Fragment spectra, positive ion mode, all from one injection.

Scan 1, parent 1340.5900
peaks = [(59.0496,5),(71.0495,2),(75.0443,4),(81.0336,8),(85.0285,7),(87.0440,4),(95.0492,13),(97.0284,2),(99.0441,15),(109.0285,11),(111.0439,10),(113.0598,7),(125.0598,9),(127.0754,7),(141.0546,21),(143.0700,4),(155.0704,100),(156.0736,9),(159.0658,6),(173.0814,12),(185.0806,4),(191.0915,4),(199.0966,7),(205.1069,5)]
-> Low-mass fragments fit 155.0704 C8H11O3+, 141.0546 C7H9O3+, 127.0754 C7H11O2+, 125.0598 C7H9O2+, 113.0598 C6H9O2+, 109.0285 C6H5O2+, 99.0441 C5H7O2+, 95.0492 C6H7O+, 85.0285 C4H5O2+, 81.0336 C5H5O+, 59.0496 C3H7O+. No formula scored well. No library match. Eluted at 5.2 min.

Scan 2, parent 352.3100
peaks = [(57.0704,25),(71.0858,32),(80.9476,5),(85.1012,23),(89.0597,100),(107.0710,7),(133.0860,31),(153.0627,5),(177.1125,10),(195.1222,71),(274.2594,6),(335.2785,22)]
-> Low-mass fragments fit 133.0860 C6H13O3+, 107.0710 C4H11O3+, 89.0597 C4H9O2+, 85.1012 C6H13+, 71.0858 C5H11+, 57.0704 C4H9+. Possible markers: 133.0860 (polyethylene glycol unit), 89.0597 (polyethylene glycol unit). No formula scored well. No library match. Eluted at 6.3 min.

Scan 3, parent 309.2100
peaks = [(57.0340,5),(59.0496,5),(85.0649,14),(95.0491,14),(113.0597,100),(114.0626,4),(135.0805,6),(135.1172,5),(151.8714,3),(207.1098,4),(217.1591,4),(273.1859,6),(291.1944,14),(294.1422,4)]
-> Low-mass fragments fit 95.0491 C6H7O+, 85.0649 C5H9O+. No formula scored well. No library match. Eluted at 5.4 min.

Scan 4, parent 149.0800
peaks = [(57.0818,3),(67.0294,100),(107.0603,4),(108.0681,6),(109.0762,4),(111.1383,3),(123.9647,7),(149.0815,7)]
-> C7H9N4+; most likely C7H8N4 as [M+H]+. No structure assigned. Estimated probability 0.88. Eluted at 9.8 min.
Peak assignments: 149.0815 precursor | 67.0294 C3H3N2+

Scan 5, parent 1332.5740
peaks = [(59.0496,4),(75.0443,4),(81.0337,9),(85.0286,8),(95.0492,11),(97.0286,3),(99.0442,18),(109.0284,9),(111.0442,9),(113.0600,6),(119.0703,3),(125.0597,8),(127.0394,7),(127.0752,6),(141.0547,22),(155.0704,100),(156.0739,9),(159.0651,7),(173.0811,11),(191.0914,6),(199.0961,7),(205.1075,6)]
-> Low-mass fragments fit 155.0704 C8H11O3+, 141.0547 C7H9O3+, 127.0394 C6H7O3+, 125.0597 C7H9O2+, 113.0600 C6H9O2+, 111.0442 C6H7O2+, 109.0284 C6H5O2+, 99.0442 C5H7O2+, 95.0492 C6H7O+, 85.0286 C4H5O2+, 81.0337 C5H5O+. No formula scored well. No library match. Eluted at 5.1 min.

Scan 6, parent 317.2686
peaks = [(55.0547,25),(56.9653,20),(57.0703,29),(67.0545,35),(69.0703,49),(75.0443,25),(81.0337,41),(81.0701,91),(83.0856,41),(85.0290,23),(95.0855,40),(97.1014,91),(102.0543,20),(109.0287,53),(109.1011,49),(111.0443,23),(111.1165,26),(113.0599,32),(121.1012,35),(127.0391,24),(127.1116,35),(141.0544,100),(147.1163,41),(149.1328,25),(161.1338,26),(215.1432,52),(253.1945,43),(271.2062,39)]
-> C18H37O4+; most likely C18H36O4 as [M+H]+. No structure assigned. Estimated probability 0.85. Eluted at 5.8 min.
Structure candidates for C18H36O4 [M+H]+, most likely first: 9,10-Dihydroxystearic acid, CCCCCCCCC(O)C(O)CCCCCCCC(=O)O (17%) | 1-O-(2R-hydroxy-4Z-pentadecenyl)-glycerol, CCCCCCCCCCC=CCC(O)COCC(O)CO (5%) | not listed (78%)
Peak assignments: 149.1328 C11H17+ | 147.1163 C11H15+ | 127.1116 C8H15O+ | 121.1012 C9H13+ | 113.0599 C6H9O2+ | 111.1165 C8H15+ | 111.0443 C6H7O2+ | 109.1011 C8H13+ | 97.1014 C7H13+ | 95.0855 C7H11+ | 85.0290 C4H5O2+ | 83.0856 C6H11+ | 81.0701 C6H9+ | 81.0337 C5H5O+ | 75.0443 C3H7O2+ | 69.0703 C5H9+ | 67.0545 C5H7+ | 57.0703 C4H9+ | 55.0547 C4H7+

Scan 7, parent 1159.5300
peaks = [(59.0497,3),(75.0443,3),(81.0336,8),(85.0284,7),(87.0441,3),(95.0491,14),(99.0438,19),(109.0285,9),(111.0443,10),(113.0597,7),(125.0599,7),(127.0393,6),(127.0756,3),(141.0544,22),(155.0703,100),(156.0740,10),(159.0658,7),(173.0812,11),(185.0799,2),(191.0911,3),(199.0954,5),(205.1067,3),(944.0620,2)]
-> Low-mass fragments fit 155.0703 C8H11O3+, 127.0393 C6H7O3+, 125.0599 C7H9O2+, 113.0597 C6H9O2+, 111.0443 C6H7O2+, 109.0285 C6H5O2+, 95.0491 C6H7O+, 85.0284 C4H5O2+, 81.0336 C5H5O+. No formula scored well. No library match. Eluted at 5.2 min.

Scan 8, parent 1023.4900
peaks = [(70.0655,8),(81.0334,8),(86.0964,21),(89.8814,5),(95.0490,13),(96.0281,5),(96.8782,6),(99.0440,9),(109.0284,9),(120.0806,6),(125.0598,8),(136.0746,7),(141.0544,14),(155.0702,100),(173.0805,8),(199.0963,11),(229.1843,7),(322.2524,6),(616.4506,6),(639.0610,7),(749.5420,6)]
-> Low-mass fragments fit 125.0598 C7H9O2+, 120.0806 C8H10N+, 109.0284 C6H5O2+, 99.0440 C5H7O2+, 86.0964 C5H12N+, 70.0655 C4H8N+. Possible markers: 86.0964 (leucine or isoleucine immonium). No formula scored well. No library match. Eluted at 5.7 min.

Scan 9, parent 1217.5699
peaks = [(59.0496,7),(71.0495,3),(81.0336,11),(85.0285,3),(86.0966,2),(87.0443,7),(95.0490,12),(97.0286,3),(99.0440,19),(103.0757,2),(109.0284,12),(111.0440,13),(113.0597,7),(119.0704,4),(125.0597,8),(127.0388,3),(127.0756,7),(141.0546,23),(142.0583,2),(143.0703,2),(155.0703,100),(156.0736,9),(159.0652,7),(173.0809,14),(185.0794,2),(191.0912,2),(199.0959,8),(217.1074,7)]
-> Low-mass fragments fit 155.0703 C8H11O3+, 141.0546 C7H9O3+, 127.0756 C7H11O2+, 125.0597 C7H9O2+, 113.0597 C6H9O2+, 111.0440 C6H7O2+, 109.0284 C6H5O2+, 99.0440 C5H7O2+, 95.0490 C6H7O+, 87.0443 C4H7O2+, 81.0336 C5H5O+, 59.0496 C3H7O+. No formula scored well. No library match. Eluted at 5.4 min.

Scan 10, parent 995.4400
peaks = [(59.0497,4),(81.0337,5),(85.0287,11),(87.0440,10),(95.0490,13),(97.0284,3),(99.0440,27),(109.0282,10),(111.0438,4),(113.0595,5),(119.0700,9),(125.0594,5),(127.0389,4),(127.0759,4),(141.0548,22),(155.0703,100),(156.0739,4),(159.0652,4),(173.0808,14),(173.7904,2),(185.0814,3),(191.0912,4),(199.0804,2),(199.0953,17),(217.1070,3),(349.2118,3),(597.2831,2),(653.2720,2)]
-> Low-mass fragments fit 155.0703 C8H11O3+, 141.0548 C7H9O3+, 119.0700 C5H11O3+, 99.0440 C5H7O2+, 87.0440 C4H7O2+, 85.0287 C4H5O2+, 81.0337 C5H5O+. No formula scored well. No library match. Eluted at 5.6 min.

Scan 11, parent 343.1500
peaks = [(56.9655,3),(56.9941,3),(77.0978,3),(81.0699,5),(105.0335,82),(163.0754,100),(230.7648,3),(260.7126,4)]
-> Candidate ion formulas, none certain: C15H23N2O7+ 0.36. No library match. Eluted at 6.5 min.

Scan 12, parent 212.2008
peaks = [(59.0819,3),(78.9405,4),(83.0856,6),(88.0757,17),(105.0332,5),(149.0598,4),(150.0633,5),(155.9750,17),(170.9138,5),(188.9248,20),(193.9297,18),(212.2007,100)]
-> C13H26NO+; most likely C13H25NO as [M+H]+. No structure assigned. Eluted at 12.5 min.

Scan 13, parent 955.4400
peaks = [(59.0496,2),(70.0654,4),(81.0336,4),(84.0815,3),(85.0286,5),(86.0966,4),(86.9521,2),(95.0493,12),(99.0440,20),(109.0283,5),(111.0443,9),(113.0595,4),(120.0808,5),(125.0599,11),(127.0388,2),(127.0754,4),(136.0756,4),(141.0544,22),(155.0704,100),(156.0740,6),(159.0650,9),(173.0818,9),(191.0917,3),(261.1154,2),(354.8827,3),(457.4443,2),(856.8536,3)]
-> Low-mass fragments fit 155.0704 C8H11O3+, 125.0599 C7H9O2+, 120.0808 C8H10N+, 111.0443 C6H7O2+, 109.0283 C6H5O2+, 99.0440 C5H7O2+, 95.0493 C6H7O+, 85.0286 C4H5O2+. No formula scored well. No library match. Eluted at 5.1 min.

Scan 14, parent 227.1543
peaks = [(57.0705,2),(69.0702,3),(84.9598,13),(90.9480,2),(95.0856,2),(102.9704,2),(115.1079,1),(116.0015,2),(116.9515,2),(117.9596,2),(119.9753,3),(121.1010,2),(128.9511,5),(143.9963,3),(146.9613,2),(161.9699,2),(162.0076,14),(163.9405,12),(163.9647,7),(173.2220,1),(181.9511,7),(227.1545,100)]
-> Low-mass fragments fit 121.1010 C9H13+, 95.0856 C7H11+, 69.0702 C5H9+, 57.0705 C4H9+. No formula scored well. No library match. Eluted at 5.3 min.

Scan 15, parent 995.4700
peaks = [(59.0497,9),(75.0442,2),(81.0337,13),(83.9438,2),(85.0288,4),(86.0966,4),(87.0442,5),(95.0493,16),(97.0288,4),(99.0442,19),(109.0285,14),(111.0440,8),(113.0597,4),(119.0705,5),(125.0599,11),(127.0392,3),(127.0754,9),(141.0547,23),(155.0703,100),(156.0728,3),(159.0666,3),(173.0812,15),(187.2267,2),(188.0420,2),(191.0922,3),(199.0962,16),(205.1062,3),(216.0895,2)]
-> Low-mass fragments fit 155.0703 C8H11O3+, 141.0547 C7H9O3+, 127.0754 C7H11O2+, 125.0599 C7H9O2+, 119.0705 C5H11O3+, 109.0285 C6H5O2+, 99.0442 C5H7O2+, 95.0493 C6H7O+, 81.0337 C5H5O+, 59.0497 C3H7O+. No formula scored well. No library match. Eluted at 5.1 min.

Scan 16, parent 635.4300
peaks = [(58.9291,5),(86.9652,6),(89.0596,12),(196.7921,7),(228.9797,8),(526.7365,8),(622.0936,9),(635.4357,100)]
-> Tentative composition C31H64NaO11+. This ion alone may not settle the call. Eluted at 6.6 min.

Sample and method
Sample origin: Homo sapiens
MS platform: Q Exactive
Material: saliva
Time: 12:00 h
Extract: 80% methanol
Data set: SEED - Saliva Dataset
MassIVE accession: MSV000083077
